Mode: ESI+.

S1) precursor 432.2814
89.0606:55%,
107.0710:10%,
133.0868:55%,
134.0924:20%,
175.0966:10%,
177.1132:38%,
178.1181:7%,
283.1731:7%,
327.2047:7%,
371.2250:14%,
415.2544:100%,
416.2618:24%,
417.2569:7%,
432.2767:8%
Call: [M+NH4]+ of C18H38O10, probably Nonaethylene glycol, OCCOCCOCCOCCOCCOCCOCCOCCOCCO. (p = 0.83). Retention time: 37 s.
Structure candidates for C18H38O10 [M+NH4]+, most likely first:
Nonaethylene glycol, OCCOCCOCCOCCOCCOCCOCCOCCOCCO: 83%
not listed: 17%
Fragment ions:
89.0606 = C4H9O2+ (piece *CCOCCO)
107.0710 = C4H11O3+ (piece *OCCOCCO)
133.0868 = C6H13O3+ (piece *CCOCCOCCO)
175.0966 = C8H15O4+
283.1731 = C12H27O7+ (piece *OCCOCCOCCOCCOCCOCCO)
371.2250 = C16H35O9+ (piece *OCCOCCOCCOCCOCCOCCOCCOCCO)
415.2544 = C18H39O10+
432.2767 = precursor

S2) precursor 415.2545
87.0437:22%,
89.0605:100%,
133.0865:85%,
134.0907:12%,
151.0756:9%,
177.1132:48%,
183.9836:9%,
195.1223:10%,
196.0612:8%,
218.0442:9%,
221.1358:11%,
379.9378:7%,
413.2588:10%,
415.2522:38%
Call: [M+H]+ of C18H38O10, probably Nonaethylene glycol, OCCOCCOCCOCCOCCOCCOCCOCCOCCO. (p = 0.82). Retention time: 37 s.
Structure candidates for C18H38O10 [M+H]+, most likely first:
Nonaethylene glycol, OCCOCCOCCOCCOCCOCCOCCOCCOCCO: 82%
OCCOCCOCCOCC(COCCO)COCCOCCOCCO: 4%
not listed: 14%
Fragment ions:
87.0437 = C4H7O2+
89.0605 = C4H9O2+ (piece *CCOCCO)
133.0865 = C6H13O3+ (piece *CCOCCOCCO)
151.0756 = C9H11O2+
195.1223 = C8H19O5+ (piece *OCCOCCOCCOCCO)
415.2522 = precursor

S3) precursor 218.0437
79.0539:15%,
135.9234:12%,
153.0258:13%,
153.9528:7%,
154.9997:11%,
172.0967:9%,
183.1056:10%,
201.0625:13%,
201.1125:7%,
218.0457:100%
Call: Best ion formula, uncertain: C9H9NNaO4+. Another ion of the same compound would help confirm this. Retention time: 38 s.

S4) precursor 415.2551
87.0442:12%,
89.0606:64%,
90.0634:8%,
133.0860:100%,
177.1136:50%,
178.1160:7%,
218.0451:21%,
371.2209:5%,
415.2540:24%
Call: [M+H]+ of C18H38O10, probably Nonaethylene glycol, OCCOCCOCCOCCOCCOCCOCCOCCOCCO. This scan alone may not settle the call. (p = 0.87). Retention time: 39 s.
Structure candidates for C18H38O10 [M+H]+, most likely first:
Nonaethylene glycol, OCCOCCOCCOCCOCCOCCOCCOCCOCCO: 87%
not listed: 13%
Fragment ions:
87.0442 = C4H7O2+
89.0606 = C4H9O2+ (piece *CCOCCO)
133.0860 = C6H13O3+ (piece *CCOCCOCCO)
415.2540 = precursor

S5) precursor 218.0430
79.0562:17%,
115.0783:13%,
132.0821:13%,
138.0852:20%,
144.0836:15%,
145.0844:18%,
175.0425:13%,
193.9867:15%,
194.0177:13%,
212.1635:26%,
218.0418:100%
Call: The ion is C9H9NNaO4+. Another ion of the same compound would help confirm this. Retention time: 39 s.

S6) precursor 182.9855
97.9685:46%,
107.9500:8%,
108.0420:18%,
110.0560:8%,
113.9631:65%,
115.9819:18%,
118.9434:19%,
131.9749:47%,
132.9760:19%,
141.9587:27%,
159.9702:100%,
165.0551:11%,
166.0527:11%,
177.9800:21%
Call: Likely inorganic or metal-containing ion. (p = 0.80). Retention time: 40 s.

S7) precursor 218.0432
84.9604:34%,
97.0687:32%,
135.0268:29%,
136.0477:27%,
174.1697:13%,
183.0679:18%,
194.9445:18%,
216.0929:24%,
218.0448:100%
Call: The ion is C9H9NNaO4+. Another ion of the same compound would help confirm this. Retention time: 40 s.

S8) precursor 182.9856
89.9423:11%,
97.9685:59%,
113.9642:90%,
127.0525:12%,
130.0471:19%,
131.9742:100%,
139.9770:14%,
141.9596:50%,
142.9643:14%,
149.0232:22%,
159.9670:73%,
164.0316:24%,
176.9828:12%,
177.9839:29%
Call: Likely inorganic or metal-containing ion. (p = 0.80). Retention time: 40 s.

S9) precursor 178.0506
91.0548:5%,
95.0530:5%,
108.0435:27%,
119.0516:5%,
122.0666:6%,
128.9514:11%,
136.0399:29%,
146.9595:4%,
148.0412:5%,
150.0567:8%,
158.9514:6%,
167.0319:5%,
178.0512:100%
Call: Neutral losses: CO to 150.0567, C2H2O to 136.0399. Fragments with one fitting formula: 91.0548 C7H7+. Possible markers: 91.0548 (benzyl or tropylium). Retention time: 41 s.

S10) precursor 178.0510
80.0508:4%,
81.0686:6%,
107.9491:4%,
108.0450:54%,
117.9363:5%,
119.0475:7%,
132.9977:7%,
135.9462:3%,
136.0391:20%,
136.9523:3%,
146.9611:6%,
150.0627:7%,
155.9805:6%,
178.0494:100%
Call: Best ion formula, uncertain: C9H8NO3+. This scan alone may not settle the call. (p = 0.74). Retention time: 42 s.
Structure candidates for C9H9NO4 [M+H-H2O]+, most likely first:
N-Acetyl Mesalazine, CC(=O)Nc1ccc(O)c(C(=O)O)c1: 41%
not listed: 59%
Fragment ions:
108.0450 = C6H6NO+
136.0391 = C7H6NO2+
178.0494 = precursor

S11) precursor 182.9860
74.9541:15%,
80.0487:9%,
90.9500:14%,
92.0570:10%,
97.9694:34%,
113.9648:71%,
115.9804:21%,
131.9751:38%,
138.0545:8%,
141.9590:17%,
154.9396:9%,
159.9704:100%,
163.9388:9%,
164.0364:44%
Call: Likely inorganic or metal-containing ion. (p = 0.80). Retention time: 43 s.

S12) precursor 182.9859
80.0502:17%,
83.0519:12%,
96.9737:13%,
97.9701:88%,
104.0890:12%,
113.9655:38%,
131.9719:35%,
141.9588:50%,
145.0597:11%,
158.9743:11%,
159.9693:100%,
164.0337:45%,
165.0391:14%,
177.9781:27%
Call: Likely inorganic or metal-containing ion. (p = 0.80). Retention time: 44 s.

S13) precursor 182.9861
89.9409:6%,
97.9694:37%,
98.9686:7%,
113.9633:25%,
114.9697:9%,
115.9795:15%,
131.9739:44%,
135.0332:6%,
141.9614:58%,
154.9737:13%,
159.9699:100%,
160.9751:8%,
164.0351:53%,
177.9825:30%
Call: Likely inorganic or metal-containing ion. (p = 0.80). Retention time: 45 s.

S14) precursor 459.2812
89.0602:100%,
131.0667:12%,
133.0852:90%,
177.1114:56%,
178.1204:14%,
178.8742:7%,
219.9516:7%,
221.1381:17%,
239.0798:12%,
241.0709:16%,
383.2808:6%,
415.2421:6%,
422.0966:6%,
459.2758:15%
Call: Tentatively decaethylene glycol, OCCOCCOCCOCCOCCOCCOCCOCCOCCOCCO (C20H42O11, [M+H]+). (p = 0.62). Retention time: 48 s.
Structure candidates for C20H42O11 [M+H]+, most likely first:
decaethylene glycol, OCCOCCOCCOCCOCCOCCOCCOCCOCCOCCO: 62%
not listed: 38%
Fragment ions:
89.0602 = C4H9O2+
133.0852 = C6H13O3+
177.1114 = C8H17O4+
221.1381 = C10H21O5+
241.0709 = C11H13O6+
459.2758 = precursor

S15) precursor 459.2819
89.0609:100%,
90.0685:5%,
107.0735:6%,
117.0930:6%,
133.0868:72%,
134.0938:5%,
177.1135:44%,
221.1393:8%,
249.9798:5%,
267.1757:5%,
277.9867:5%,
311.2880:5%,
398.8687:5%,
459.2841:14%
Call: The ion is C20H43O11+. This scan alone may not settle the call. Retention time: 49 s.

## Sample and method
Source: Homo sapiens
Mass spectrometer: maXis
Preparation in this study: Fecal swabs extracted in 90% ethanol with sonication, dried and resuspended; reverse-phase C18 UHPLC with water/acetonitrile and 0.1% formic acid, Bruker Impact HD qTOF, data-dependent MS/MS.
Study design: Human fecal swab extracts from a citizen-science cohort were profiled by untargeted LC-MS/MS to explore the stool metabolome. Samples were chosen to contrast antibiotic use history and the number of different plants eaten per week. Swab and solvent blanks were run alongside the samples.
Extract: 90% ethanol
Material: feces (swab extract)
Project: AMG 500 09202016
Repository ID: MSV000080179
